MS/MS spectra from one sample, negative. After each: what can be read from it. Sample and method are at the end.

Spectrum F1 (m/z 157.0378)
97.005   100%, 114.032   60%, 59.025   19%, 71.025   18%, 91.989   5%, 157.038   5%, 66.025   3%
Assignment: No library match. No confident formula. Losses from the precursor: HNCO to 114.032. RT 8.4 min. CE 53.

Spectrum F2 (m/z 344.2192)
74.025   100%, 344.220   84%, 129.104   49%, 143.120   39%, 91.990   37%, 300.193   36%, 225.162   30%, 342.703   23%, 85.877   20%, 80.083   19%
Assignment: Best ion formula, uncertain: C16H30N3O5-. This spectrum alone may not be enough to confirm it. RT 8.4 min. CE 53.
Annotated peaks: 344.220 C16H30N3O5- (precursor); 300.193 C14H26N3O4- (C2H4O lost); 129.104 C6H13N2O-; 74.025 C2H4NO2-

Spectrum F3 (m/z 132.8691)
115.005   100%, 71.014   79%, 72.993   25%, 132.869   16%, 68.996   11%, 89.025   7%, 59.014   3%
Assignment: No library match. No confident formula. The spectrum may be mixed. RT 8.4 min. CE 53.

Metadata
Acquired on: Thermo Q Exactive Orbitrap
Run details: run type: pooled QC; sample source: Quality Control; material: Duodenum; treatment group: Quality Control
Data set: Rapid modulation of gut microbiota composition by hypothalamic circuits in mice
